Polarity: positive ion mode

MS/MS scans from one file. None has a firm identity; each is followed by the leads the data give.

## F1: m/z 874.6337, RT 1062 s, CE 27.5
[86.0962,0.258] <C5H12N+>
[98.3460,0.186]
[184.0730,1.000]
Result: C51H89NO8P+; most likely C51H88NO8P as [M+H]+. No structure assigned. Class: Glycerophospholipids. Confidence 0.87.

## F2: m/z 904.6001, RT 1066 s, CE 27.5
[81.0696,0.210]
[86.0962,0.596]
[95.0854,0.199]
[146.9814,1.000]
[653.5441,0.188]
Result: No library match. No confident formula. Fragments with one fitting formula: 95.0854 C7H11+, 86.0962 C5H12N+, 81.0696 C6H9+. Possible markers: 86.0962 (leucine or isoleucine immonium).

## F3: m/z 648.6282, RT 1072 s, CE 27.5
[57.0700,0.809] <C4H9+>
[60.0444,0.483] <C2H6NO+>
[81.0698,0.481] <C6H9+>
[95.0851,0.385] <C7H11+>
[147.1164,0.739] <C11H15+>
[235.0530,0.427]
[266.2846,0.576] <C18H36N+>
[284.2943,1.000] <C18H38NO+>
[291.1147,0.592]
[630.6157,0.612] <C42H80NO2+ (loss of H2O)>
Result: Tentatively the lipid Cer 42:1;O3 (C42H83NO4, [M+H-H2O]+). Confidence 0.67.

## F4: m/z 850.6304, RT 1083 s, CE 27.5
[60.0558,0.271]
[81.0696,0.176] <C6H9+>
[86.0962,0.199] <C5H12N+>
[95.0851,0.182] <C7H11+>
[146.9812,0.177]
[184.0729,1.000]
[423.3827,0.137] <C27H51O3+>
Result: Best ion formula, uncertain: C49H89NO8P+.

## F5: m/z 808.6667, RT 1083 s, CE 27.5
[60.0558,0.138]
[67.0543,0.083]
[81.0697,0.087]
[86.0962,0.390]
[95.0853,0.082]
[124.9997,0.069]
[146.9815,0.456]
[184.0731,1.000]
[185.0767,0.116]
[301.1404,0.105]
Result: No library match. No confident formula. Fragments with one fitting formula: 95.0853 C7H11+, 86.0962 C5H12N+, 81.0697 C6H9+, 67.0543 C5H7+.

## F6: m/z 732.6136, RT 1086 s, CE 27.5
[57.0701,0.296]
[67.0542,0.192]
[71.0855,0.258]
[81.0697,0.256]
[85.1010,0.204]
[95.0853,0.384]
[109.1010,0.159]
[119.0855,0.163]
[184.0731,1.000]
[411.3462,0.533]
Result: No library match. No confident formula. Fragments with one fitting formula: 119.0855 C9H11+, 109.1010 C8H13+, 95.0853 C7H11+, 85.1010 C6H13+, 81.0697 C6H9+, 71.0855 C5H11+, 67.0542 C5H7+, 57.0701 C4H9+.

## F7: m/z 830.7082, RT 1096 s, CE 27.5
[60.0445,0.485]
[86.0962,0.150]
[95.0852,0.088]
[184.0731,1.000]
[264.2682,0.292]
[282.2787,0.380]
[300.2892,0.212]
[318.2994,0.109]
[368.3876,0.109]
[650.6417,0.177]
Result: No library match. No confident formula. Fragments with one fitting formula: 95.0852 C7H11+, 86.0962 C5H12N+, 60.0445 C2H6NO+.

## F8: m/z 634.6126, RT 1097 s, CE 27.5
[68.8895,0.036]
[82.0649,0.045] <C5H8N+>
[90.9765,0.133]
[158.9639,0.154]
[226.9510,0.226]
[250.2527,0.084] <C17H32N+>
[262.2524,1.000] <C18H32N+>
[263.2558,0.088]
[280.2626,0.095] <C18H34NO+>
[354.3726,0.030]
Result: Tentatively the lipid Cer 41:2;O2 (C41H79NO3, [M+H]+). Confidence 0.68.

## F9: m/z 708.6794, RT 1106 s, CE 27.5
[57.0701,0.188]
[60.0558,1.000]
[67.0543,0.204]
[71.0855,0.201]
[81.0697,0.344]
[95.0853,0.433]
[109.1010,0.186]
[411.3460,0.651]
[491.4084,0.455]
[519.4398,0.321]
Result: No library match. No confident formula. Fragments with one fitting formula: 109.1010 C8H13+, 95.0853 C7H11+, 81.0697 C6H9+, 71.0855 C5H11+, 67.0543 C5H7+, 57.0701 C4H9+.

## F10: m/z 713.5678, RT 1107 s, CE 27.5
[57.0700,0.533] <C4H9+>
[67.0543,0.505] <C5H7+>
[71.0854,0.475] <C5H11+>
[81.0698,0.845] <C6H9+>
[95.0853,1.000] <C7H11+>
[109.1011,0.288] <C8H13+>
[433.3289,0.291] <C25H46NaO4+>
[513.3900,0.493] <C31H54NaO4+>
[541.4205,0.272] <C33H58NaO4+>
[713.5696,0.632] <precursor>
Result: Best ion formula, uncertain: C43H78NaO6+.

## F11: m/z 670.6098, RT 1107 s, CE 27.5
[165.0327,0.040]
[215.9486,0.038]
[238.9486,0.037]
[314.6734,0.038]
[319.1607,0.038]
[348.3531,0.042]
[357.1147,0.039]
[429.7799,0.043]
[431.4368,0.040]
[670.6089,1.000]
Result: The ion is C42H81NNaO3+. Another ion of the same compound would help confirm this.

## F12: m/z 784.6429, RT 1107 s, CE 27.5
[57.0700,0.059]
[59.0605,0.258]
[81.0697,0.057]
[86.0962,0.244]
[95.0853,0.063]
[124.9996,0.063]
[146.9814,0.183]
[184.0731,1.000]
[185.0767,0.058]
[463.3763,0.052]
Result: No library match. No confident formula. Fragments with one fitting formula: 95.0853 C7H11+, 86.0962 C5H12N+, 81.0697 C6H9+, 59.0605 C2H7N2+, 57.0700 C4H9+.

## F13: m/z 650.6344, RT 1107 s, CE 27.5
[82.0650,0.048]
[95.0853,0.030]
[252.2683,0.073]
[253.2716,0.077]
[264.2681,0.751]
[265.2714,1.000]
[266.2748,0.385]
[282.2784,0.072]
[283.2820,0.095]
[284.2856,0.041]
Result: The ion is C42H82NO3+. The selected precursor is its M+2 isotope peak.

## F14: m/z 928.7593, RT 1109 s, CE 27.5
[67.0543,0.152] <C5H7+>
[69.0698,0.104] <C5H9+>
[81.0697,0.217] <C6H9+>
[95.0853,0.176] <C7H11+>
[109.1008,0.090] <C8H13+>
[121.1009,0.103] <C9H13+>
[293.2104,1.000] <C18H29O3+>
[601.5168,0.143] <C39H69O4+>
[629.4750,0.150] <C39H65O6+>
[631.4893,0.140]
Result: Best ion formula, uncertain: C57H102NO8+.

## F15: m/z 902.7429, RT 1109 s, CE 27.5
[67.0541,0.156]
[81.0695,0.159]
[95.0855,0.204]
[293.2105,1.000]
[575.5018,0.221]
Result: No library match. No confident formula. Fragments with one fitting formula: 95.0855 C7H11+, 81.0695 C6H9+, 67.0541 C5H7+.

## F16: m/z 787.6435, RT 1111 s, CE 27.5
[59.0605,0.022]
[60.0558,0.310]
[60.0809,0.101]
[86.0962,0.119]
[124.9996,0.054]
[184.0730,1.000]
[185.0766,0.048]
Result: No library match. No confident formula. Fragments with one fitting formula: 86.0962 C5H12N+, 60.0809 C3H10N+.

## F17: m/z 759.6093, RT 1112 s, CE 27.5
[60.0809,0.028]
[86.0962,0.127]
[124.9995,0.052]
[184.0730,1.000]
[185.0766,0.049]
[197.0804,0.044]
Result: Best ion formula, uncertain: C43H85NO7P+.

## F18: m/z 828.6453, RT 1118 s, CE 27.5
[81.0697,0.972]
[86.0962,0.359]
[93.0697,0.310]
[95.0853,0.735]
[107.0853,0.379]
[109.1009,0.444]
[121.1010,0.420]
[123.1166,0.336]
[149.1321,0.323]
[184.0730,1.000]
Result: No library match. No confident formula. Fragments with one fitting formula: 149.1321 C11H17+, 123.1166 C9H15+, 121.1010 C9H13+, 109.1009 C8H13+, 107.0853 C8H11+, 95.0853 C7H11+, 93.0697 C7H9+, 86.0962 C5H12N+, 81.0697 C6H9+.

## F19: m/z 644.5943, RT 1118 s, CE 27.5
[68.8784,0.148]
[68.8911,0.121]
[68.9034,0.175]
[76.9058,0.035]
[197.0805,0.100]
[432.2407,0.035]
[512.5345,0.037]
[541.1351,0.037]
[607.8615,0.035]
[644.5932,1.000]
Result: The ion is C40H79NNaO3+. Another ion of the same compound would help confirm this.

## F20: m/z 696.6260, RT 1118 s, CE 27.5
[74.0963,1.000] <C4H12N+>
[98.3440,0.360]
[102.1276,0.349] <C6H16N+>
[696.6241,0.588] <precursor>
Result: Tentatively the lipid Cer 44:3;O2 (C44H83NO3, [M+Na]+). Another ion of the same compound would help confirm this. Confidence 0.61.

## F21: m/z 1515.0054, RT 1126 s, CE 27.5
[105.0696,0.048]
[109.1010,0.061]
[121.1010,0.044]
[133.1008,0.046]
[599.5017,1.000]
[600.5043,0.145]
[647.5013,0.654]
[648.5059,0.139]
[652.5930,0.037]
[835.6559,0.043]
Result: Best ion formula, uncertain: C85H146NO17P2+. Some main peaks are unassigned, so the spectrum may be mixed.

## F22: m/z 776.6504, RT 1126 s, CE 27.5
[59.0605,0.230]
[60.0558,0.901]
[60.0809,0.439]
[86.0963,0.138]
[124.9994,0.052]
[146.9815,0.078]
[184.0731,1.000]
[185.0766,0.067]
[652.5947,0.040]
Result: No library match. No confident formula. Fragments with one fitting formula: 86.0963 C5H12N+, 60.0809 C3H10N+, 59.0605 C2H7N2+.

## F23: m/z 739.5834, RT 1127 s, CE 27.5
[57.0700,0.771] <C4H9+>
[60.0558,0.748]
[67.0542,0.567] <C5H7+>
[71.0854,0.521] <C5H11+>
[81.0698,0.810] <C6H9+>
[93.0697,0.462] <C7H9+>
[95.0853,1.000] <C7H11+>
[109.1010,0.607] <C8H13+>
[539.4039,0.672]
[739.5806,0.933] <precursor>
Result: C45H80NaO6+; most likely C45H80O6 as [M+Na]+. No structure assigned. Confidence 0.75.

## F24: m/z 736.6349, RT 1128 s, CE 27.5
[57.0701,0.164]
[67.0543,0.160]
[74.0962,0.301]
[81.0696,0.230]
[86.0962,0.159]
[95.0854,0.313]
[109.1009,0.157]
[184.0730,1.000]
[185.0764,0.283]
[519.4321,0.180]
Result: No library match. No confident formula. Fragments with one fitting formula: 109.1009 C8H13+, 95.0854 C7H11+, 86.0962 C5H12N+, 81.0696 C6H9+, 74.0962 C4H12N+, 67.0543 C5H7+, 57.0701 C4H9+.

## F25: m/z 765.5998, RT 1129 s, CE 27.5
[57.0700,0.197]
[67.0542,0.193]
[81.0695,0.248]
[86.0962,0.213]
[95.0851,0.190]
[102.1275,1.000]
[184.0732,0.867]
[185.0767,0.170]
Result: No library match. No confident formula. Fragments with one fitting formula: 102.1275 C6H16N+, 95.0851 C7H11+, 86.0962 C5H12N+, 81.0695 C6H9+, 67.0542 C5H7+, 57.0700 C4H9+.

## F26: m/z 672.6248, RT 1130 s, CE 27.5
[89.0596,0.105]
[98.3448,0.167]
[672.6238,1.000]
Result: The ion is C42H83NNaO3+. Another ion of the same compound would help confirm this.

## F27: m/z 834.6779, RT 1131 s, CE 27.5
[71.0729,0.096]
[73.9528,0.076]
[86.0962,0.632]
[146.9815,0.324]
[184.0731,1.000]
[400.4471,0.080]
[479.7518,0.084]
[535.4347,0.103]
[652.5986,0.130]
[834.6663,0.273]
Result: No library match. No confident formula. Fragments with one fitting formula: 86.0962 C5H12N+.

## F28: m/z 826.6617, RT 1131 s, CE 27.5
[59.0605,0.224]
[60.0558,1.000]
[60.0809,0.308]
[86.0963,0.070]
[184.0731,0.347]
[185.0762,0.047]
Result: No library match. No confident formula. Fragments with one fitting formula: 86.0963 C5H12N+, 60.0809 C3H10N+, 59.0605 C2H7N2+.

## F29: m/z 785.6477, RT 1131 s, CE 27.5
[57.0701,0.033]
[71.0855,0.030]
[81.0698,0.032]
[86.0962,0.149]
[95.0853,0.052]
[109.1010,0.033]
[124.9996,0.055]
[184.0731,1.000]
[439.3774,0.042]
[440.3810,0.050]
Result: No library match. No confident formula. Fragments with one fitting formula: 95.0853 C7H11+, 86.0962 C5H12N+.

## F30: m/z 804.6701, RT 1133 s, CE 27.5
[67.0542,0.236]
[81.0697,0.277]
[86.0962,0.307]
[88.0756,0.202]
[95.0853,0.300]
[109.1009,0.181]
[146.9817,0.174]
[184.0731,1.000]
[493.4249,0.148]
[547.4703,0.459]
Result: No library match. No confident formula. Fragments with one fitting formula: 109.1009 C8H13+, 95.0853 C7H11+, 88.0756 C4H10NO+, 86.0962 C5H12N+, 81.0697 C6H9+, 67.0542 C5H7+.

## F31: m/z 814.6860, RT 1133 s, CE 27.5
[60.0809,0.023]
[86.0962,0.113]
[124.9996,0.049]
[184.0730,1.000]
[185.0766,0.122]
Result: Lipid SM 42:2;O2 (C47H93N2O6P, [M+H]+); chains and positions are not fixed. The selected precursor is its M+1 isotope peak. Confidence 0.93.

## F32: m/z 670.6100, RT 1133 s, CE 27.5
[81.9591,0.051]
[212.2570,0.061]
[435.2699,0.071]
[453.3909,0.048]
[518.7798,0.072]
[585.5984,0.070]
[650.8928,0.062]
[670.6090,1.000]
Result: The ion is C42H81NNaO3+. Another ion of the same compound would help confirm this.

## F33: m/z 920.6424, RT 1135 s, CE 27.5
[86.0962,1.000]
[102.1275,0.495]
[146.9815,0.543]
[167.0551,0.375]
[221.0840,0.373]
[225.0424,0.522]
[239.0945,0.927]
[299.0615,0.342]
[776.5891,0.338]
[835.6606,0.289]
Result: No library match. No confident formula. Fragments with one fitting formula: 102.1275 C6H16N+, 86.0962 C5H12N+.

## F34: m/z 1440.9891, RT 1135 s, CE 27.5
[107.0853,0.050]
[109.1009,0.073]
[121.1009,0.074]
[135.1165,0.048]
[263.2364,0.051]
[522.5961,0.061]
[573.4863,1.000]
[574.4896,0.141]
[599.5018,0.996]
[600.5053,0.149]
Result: Best ion formula, uncertain: C79H144NO17P2+. Some main peaks are unassigned, so the spectrum may be mixed.
